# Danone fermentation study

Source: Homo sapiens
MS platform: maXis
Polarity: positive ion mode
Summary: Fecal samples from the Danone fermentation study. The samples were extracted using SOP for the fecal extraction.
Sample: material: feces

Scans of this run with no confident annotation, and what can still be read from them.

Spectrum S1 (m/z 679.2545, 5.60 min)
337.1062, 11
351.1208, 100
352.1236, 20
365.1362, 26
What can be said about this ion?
Best ion formula, uncertain: C38H40NaO10+. Confidence 0.60.

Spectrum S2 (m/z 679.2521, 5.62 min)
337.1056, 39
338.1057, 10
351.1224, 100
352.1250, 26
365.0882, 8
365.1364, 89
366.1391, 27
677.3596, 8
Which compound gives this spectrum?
Best ion formula, uncertain: C38H40NaO10+. Confidence 0.60.

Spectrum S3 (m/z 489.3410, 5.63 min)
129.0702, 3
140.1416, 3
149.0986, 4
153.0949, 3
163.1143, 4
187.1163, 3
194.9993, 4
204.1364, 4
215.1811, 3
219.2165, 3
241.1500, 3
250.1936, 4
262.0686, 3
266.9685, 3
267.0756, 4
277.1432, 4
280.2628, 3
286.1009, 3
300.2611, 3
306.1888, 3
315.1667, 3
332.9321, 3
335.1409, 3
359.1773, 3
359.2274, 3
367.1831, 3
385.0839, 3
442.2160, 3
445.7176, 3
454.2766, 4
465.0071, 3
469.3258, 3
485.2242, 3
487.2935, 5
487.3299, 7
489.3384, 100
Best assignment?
Best ion formula, uncertain: C24H50NaO8+. This ion alone may not settle the call.
